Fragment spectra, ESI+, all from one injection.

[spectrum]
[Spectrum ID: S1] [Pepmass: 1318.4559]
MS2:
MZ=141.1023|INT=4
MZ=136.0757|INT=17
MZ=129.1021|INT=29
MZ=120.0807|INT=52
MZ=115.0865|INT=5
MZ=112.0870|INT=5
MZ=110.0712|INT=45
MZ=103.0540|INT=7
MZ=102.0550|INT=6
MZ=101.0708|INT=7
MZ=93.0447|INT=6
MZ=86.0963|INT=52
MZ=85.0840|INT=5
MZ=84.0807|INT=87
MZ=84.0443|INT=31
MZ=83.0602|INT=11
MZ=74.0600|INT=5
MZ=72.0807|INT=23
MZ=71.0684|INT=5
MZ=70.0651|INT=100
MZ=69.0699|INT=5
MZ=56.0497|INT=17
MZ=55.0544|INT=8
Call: Fragments with one fitting formula: 136.0757 C8H10NO+, 129.1021 C6H13N2O+, 120.0807 C8H10N+, 110.0712 C5H8N3+, 103.0540 C8H7+, 102.0550 C4H8NO2+, 101.0708 C4H9N2O+, 93.0447 C5H5N2+, 86.0963 C5H12N+, 84.0807 C5H10N+, 84.0443 C4H6NO+, 83.0602 C4H7N2+, 74.0600 C3H8NO+, 72.0807 C4H10N+, 70.0651 C4H8N+, 56.0497 C3H6N+, 55.0544 C4H7+. RT = 4.9 min

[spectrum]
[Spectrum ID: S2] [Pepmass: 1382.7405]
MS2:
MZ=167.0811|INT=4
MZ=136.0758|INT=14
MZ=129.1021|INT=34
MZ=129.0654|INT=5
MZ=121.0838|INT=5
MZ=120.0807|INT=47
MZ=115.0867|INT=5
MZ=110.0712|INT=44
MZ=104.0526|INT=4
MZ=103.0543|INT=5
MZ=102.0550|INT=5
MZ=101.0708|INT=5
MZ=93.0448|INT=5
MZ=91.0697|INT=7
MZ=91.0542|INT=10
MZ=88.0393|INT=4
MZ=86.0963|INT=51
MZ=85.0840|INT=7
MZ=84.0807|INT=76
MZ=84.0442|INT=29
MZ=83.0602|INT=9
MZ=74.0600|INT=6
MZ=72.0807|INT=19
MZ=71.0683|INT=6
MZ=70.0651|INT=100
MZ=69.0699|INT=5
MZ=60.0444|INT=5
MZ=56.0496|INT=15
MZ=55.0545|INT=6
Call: Fragments with one fitting formula: 136.0758 C8H10NO+, 129.1021 C6H13N2O+, 120.0807 C8H10N+, 110.0712 C5H8N3+, 103.0543 C8H7+, 102.0550 C4H8NO2+, 101.0708 C4H9N2O+, 91.0542 C7H7+, 86.0963 C5H12N+, 84.0807 C5H10N+, 84.0442 C4H6NO+, 83.0602 C4H7N2+, 74.0600 C3H8NO+, 72.0807 C4H10N+, 70.0651 C4H8N+, 56.0496 C3H6N+, 55.0545 C4H7+. RT = 4.8 min

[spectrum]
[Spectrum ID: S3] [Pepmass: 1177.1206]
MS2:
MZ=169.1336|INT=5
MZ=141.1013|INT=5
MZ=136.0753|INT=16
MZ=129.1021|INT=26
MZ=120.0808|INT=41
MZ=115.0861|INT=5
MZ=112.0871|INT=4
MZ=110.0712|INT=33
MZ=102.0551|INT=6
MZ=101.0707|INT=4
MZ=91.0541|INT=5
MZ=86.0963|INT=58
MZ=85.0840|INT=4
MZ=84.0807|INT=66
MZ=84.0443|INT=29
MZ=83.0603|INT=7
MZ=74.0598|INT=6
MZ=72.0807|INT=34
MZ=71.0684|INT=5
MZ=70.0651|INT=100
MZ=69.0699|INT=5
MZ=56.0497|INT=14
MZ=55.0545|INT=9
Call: Fragments with one fitting formula: 169.1336 C9H17N2O+, 136.0753 C8H10NO+, 129.1021 C6H13N2O+, 120.0808 C8H10N+, 115.0861 C5H11N2O+, 110.0712 C5H8N3+, 102.0551 C4H8NO2+, 91.0541 C7H7+, 86.0963 C5H12N+, 84.0807 C5H10N+, 84.0443 C4H6NO+, 83.0603 C4H7N2+, 74.0598 C3H8NO+, 72.0807 C4H10N+, 70.0651 C4H8N+, 69.0699 C5H9+, 56.0497 C3H6N+, 55.0545 C4H7+. RT = 4.9 min

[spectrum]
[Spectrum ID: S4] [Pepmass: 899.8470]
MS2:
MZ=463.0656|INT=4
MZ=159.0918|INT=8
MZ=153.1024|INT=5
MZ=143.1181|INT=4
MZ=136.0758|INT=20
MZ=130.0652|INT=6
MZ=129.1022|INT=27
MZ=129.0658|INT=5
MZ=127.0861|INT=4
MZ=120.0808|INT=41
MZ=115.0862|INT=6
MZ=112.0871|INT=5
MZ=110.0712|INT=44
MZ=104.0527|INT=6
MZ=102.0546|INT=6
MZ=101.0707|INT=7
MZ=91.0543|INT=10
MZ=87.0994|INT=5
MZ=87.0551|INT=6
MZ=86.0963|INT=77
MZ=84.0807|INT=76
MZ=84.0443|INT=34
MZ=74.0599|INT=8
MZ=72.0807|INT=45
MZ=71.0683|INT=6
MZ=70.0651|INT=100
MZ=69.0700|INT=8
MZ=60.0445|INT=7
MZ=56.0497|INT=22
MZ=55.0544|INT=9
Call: Fragments with one fitting formula: 159.0918 C10H11N2+, 136.0758 C8H10NO+, 130.0652 C9H8N+, 129.1022 C6H13N2O+, 129.0658 C5H9N2O2+, 120.0808 C8H10N+, 115.0862 C5H11N2O+, 110.0712 C5H8N3+, 102.0546 C4H8NO2+, 101.0707 C4H9N2O+, 91.0543 C7H7+, 87.0551 C3H7N2O+, 86.0963 C5H12N+, 84.0807 C5H10N+, 84.0443 C4H6NO+, 74.0599 C3H8NO+, 72.0807 C4H10N+, 70.0651 C4H8N+, 69.0700 C5H9+, 60.0445 C2H6NO+, 56.0497 C3H6N+, 55.0544 C4H7+. RT = 4.9 min

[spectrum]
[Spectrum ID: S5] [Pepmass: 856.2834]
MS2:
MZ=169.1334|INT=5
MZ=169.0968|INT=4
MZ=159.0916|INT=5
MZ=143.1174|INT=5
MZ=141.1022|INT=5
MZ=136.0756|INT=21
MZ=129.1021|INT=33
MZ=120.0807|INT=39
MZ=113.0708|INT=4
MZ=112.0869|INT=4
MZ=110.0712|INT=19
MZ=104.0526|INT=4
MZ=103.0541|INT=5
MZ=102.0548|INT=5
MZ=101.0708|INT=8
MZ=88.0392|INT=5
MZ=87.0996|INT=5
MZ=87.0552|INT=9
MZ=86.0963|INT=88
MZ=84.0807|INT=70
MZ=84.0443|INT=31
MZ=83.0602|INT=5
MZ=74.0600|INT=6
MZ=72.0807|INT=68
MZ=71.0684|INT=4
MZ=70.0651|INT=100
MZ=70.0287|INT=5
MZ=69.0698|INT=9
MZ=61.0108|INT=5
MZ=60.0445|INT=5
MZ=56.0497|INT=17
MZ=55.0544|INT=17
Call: Fragments with one fitting formula: 169.1334 C9H17N2O+, 143.1174 C7H15N2O+, 141.1022 C7H13N2O+, 136.0756 C8H10NO+, 129.1021 C6H13N2O+, 120.0807 C8H10N+, 110.0712 C5H8N3+, 102.0548 C4H8NO2+, 101.0708 C4H9N2O+, 87.0552 C3H7N2O+, 86.0963 C5H12N+, 84.0807 C5H10N+, 84.0443 C4H6NO+, 83.0602 C4H7N2+, 74.0600 C3H8NO+, 72.0807 C4H10N+, 70.0651 C4H8N+, 69.0698 C5H9+, 56.0497 C3H6N+, 55.0544 C4H7+. RT = 4.9 min

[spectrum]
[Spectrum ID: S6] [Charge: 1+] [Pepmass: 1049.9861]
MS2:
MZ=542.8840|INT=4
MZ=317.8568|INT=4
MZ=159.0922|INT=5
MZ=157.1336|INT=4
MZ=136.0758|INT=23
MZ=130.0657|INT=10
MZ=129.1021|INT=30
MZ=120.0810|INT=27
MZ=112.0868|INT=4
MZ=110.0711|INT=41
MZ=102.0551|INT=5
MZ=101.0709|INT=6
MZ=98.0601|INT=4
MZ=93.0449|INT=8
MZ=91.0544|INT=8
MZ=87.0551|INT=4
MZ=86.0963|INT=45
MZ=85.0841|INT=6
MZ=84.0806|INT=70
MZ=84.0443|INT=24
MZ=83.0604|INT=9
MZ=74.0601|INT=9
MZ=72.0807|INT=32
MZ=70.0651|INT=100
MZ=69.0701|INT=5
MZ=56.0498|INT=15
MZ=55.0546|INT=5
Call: Fragments with one fitting formula: 136.0758 C8H10NO+, 129.1021 C6H13N2O+, 120.0810 C8H10N+, 110.0711 C5H8N3+, 101.0709 C4H9N2O+, 93.0449 C5H5N2+, 91.0544 C7H7+, 86.0963 C5H12N+, 84.0806 C5H10N+, 84.0443 C4H6NO+, 83.0604 C4H7N2+, 74.0601 C3H8NO+, 72.0807 C4H10N+, 70.0651 C4H8N+, 69.0701 C5H9+, 56.0498 C3H6N+, 55.0546 C4H7+. RT = 4.8 min

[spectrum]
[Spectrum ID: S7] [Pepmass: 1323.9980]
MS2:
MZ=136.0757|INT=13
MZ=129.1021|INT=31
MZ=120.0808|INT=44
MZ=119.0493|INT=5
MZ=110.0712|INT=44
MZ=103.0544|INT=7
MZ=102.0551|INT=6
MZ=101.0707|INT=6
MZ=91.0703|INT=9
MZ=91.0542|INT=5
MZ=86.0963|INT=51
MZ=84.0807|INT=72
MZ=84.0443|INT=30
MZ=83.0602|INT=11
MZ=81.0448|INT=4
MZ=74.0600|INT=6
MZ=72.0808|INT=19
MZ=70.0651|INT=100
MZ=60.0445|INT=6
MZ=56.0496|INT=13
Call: Fragments with one fitting formula: 136.0757 C8H10NO+, 129.1021 C6H13N2O+, 120.0808 C8H10N+, 110.0712 C5H8N3+, 103.0544 C8H7+, 102.0551 C4H8NO2+, 101.0707 C4H9N2O+, 86.0963 C5H12N+, 84.0807 C5H10N+, 84.0443 C4H6NO+, 83.0602 C4H7N2+, 74.0600 C3H8NO+, 72.0808 C4H10N+, 70.0651 C4H8N+, 60.0445 C2H6NO+, 56.0496 C3H6N+. RT = 4.9 min

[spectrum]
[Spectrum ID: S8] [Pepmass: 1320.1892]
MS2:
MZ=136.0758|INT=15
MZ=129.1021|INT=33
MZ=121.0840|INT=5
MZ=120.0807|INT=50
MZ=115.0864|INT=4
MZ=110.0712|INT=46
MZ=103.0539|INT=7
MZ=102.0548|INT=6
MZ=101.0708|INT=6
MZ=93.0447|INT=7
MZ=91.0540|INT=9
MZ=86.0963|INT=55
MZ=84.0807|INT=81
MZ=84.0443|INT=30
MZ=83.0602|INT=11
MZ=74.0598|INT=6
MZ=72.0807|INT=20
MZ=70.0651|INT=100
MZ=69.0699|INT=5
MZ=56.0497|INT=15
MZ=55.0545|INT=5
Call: Fragments with one fitting formula: 136.0758 C8H10NO+, 129.1021 C6H13N2O+, 120.0807 C8H10N+, 110.0712 C5H8N3+, 103.0539 C8H7+, 102.0548 C4H8NO2+, 101.0708 C4H9N2O+, 93.0447 C5H5N2+, 91.0540 C7H7+, 86.0963 C5H12N+, 84.0807 C5H10N+, 84.0443 C4H6NO+, 83.0602 C4H7N2+, 74.0598 C3H8NO+, 72.0807 C4H10N+, 70.0651 C4H8N+, 69.0699 C5H9+, 56.0497 C3H6N+, 55.0545 C4H7+. RT = 4.9 min

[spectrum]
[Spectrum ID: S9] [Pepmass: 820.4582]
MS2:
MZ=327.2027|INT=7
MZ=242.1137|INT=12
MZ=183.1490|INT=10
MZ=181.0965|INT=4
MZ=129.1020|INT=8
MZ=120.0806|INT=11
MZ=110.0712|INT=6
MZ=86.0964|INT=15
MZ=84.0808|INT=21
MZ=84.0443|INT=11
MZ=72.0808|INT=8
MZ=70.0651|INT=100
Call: Ion formula probably C43H62N7O9+. This ion alone may not settle the call. RT = 4.8 min.
Annotated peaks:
- 70.0651 C4H8N+
- 72.0808 C4H10N+
- 84.0443 C4H6NO+
- 84.0808 C5H10N+
- 86.0964 C5H12N+
- 110.0712 C5H8N3+
- 120.0806 C8H10N+
- 129.1020 C6H13N2O+
- 181.0965 C9H13N2O2+
- 183.1490 C10H19N2O+
- 327.2027 C15H27N4O4+

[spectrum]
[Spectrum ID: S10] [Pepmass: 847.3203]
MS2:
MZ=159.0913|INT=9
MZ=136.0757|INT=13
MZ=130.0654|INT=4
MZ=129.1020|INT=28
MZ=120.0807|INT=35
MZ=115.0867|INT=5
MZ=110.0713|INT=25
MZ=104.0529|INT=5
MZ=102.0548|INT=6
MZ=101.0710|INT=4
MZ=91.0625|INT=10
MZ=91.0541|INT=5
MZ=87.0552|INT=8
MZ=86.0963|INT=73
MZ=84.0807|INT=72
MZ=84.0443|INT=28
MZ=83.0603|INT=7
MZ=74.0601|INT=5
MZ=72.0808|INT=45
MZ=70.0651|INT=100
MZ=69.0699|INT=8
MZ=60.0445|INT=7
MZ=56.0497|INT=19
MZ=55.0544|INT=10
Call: Fragments with one fitting formula: 159.0913 C10H11N2+, 136.0757 C8H10NO+, 129.1020 C6H13N2O+, 120.0807 C8H10N+, 115.0867 C5H11N2O+, 110.0713 C5H8N3+, 102.0548 C4H8NO2+, 91.0541 C7H7+, 87.0552 C3H7N2O+, 86.0963 C5H12N+, 84.0807 C5H10N+, 84.0443 C4H6NO+, 83.0603 C4H7N2+, 74.0601 C3H8NO+, 72.0808 C4H10N+, 70.0651 C4H8N+, 69.0699 C5H9+, 60.0445 C2H6NO+, 56.0497 C3H6N+, 55.0544 C4H7+. RT = 5.0 min

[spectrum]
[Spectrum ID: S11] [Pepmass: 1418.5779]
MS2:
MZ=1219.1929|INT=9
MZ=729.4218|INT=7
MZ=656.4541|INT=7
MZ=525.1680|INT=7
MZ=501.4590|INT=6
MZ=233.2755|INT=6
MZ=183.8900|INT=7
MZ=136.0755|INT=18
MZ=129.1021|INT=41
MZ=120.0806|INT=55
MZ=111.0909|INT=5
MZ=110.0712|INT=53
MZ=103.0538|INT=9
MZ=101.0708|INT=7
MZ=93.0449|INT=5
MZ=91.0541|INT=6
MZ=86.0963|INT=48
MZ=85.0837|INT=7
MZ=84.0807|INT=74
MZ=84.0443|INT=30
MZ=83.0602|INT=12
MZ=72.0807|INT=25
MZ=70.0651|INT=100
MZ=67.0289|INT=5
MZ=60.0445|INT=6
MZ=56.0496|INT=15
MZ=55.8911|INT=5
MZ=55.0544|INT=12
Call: Fragments with one fitting formula: 136.0755 C8H10NO+, 129.1021 C6H13N2O+, 120.0806 C8H10N+, 110.0712 C5H8N3+, 103.0538 C8H7+, 101.0708 C4H9N2O+, 93.0449 C5H5N2+, 91.0541 C7H7+, 86.0963 C5H12N+, 84.0807 C5H10N+, 84.0443 C4H6NO+, 83.0602 C4H7N2+, 72.0807 C4H10N+, 70.0651 C4H8N+, 67.0289 C3H3N2+, 60.0445 C2H6NO+, 56.0496 C3H6N+, 55.0544 C4H7+. RT = 4.8 min

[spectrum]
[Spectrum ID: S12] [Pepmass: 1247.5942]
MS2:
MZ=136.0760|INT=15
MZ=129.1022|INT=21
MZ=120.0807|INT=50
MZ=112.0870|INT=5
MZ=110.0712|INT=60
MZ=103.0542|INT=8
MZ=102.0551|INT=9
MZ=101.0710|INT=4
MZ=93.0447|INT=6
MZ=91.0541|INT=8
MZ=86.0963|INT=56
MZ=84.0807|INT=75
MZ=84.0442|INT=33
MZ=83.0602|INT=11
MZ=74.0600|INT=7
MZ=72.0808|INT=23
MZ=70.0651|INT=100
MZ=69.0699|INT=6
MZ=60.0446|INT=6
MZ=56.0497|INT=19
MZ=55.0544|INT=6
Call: Fragments with one fitting formula: 136.0760 C8H10NO+, 129.1022 C6H13N2O+, 120.0807 C8H10N+, 110.0712 C5H8N3+, 103.0542 C8H7+, 102.0551 C4H8NO2+, 93.0447 C5H5N2+, 91.0541 C7H7+, 86.0963 C5H12N+, 84.0807 C5H10N+, 84.0442 C4H6NO+, 83.0602 C4H7N2+, 74.0600 C3H8NO+, 72.0808 C4H10N+, 70.0651 C4H8N+, 69.0699 C5H9+, 60.0446 C2H6NO+, 56.0497 C3H6N+, 55.0544 C4H7+. RT = 4.8 min

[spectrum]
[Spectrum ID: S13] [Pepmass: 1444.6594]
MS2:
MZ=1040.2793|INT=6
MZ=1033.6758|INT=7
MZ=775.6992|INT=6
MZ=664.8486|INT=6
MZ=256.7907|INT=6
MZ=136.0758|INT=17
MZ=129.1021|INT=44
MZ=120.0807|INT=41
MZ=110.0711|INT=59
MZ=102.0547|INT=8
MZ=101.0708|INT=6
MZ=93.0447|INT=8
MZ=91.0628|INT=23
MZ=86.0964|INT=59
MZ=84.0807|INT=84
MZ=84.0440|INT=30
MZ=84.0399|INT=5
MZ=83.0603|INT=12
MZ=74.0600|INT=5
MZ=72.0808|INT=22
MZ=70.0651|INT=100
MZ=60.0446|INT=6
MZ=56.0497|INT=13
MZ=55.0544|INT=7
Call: Fragments with one fitting formula: 136.0758 C8H10NO+, 129.1021 C6H13N2O+, 120.0807 C8H10N+, 110.0711 C5H8N3+, 102.0547 C4H8NO2+, 101.0708 C4H9N2O+, 93.0447 C5H5N2+, 86.0964 C5H12N+, 84.0807 C5H10N+, 84.0440 C4H6NO+, 83.0603 C4H7N2+, 72.0808 C4H10N+, 70.0651 C4H8N+, 60.0446 C2H6NO+, 56.0497 C3H6N+, 55.0544 C4H7+. RT = 4.8 min

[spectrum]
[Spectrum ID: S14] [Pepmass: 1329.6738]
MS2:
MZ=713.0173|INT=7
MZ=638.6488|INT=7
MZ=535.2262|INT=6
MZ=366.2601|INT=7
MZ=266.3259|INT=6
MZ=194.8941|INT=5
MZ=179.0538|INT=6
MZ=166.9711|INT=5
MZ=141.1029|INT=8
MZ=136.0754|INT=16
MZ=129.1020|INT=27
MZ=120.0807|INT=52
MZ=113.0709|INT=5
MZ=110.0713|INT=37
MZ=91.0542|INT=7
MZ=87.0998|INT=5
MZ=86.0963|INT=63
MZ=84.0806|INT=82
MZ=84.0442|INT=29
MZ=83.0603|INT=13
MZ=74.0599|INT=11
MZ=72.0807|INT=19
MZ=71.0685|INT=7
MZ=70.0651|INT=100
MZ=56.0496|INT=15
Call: Fragments with one fitting formula: 136.0754 C8H10NO+, 129.1020 C6H13N2O+, 120.0807 C8H10N+, 113.0709 C5H9N2O+, 110.0713 C5H8N3+, 91.0542 C7H7+, 86.0963 C5H12N+, 84.0806 C5H10N+, 84.0442 C4H6NO+, 83.0603 C4H7N2+, 74.0599 C3H8NO+, 72.0807 C4H10N+, 70.0651 C4H8N+, 56.0496 C3H6N+. RT = 4.9 min

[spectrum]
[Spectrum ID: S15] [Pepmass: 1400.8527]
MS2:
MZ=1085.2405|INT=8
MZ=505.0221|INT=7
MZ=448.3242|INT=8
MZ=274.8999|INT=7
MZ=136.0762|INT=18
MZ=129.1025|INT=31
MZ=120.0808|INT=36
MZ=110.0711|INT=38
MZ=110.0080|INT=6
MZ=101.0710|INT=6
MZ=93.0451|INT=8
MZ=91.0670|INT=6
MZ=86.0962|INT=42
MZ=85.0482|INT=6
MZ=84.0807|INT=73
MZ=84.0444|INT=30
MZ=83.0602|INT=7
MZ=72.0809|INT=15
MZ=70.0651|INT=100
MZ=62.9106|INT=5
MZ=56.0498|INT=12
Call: Ion formula probably C72H114N13O15+. RT = 4.9 min.
Annotated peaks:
- 56.0498 C3H6N+
- 70.0651 C4H8N+
- 72.0809 C4H10N+
- 83.0602 C4H7N2+
- 84.0444 C4H6NO+
- 84.0807 C5H10N+
- 86.0962 C5H12N+
- 93.0451 C5H5N2+
- 101.0710 C4H9N2O+
- 110.0080 CH4NO5+
- 110.0711 C5H8N3+
- 120.0808 C8H10N+
- 129.1025 C6H13N2O+
- 136.0762 C8H10NO+
- 448.3242 C19H42N7O5+

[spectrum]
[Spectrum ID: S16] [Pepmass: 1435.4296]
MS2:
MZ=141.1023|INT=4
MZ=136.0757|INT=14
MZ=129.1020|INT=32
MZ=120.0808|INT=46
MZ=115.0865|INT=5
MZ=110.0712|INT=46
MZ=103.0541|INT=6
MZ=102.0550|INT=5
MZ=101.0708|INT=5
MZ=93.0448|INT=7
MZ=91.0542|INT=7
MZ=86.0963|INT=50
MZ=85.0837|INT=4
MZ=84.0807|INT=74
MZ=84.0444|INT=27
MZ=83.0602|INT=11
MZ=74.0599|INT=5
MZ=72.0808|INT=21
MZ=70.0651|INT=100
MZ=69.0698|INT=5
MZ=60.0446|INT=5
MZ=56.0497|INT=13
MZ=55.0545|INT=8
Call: Fragments with one fitting formula: 136.0757 C8H10NO+, 129.1020 C6H13N2O+, 120.0808 C8H10N+, 115.0865 C5H11N2O+, 110.0712 C5H8N3+, 103.0541 C8H7+, 101.0708 C4H9N2O+, 93.0448 C5H5N2+, 91.0542 C7H7+, 86.0963 C5H12N+, 84.0807 C5H10N+, 84.0444 C4H6NO+, 83.0602 C4H7N2+, 72.0808 C4H10N+, 70.0651 C4H8N+, 56.0497 C3H6N+, 55.0545 C4H7+. RT = 5.0 min

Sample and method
Source: Mus musculus
Acquired on: Q Exactive
Preparation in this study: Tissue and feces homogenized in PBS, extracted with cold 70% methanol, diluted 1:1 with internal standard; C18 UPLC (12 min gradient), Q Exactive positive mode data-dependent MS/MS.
Material: ileum
Extract: 70% methanol
Data set: BAAT knockout mouse metabolome
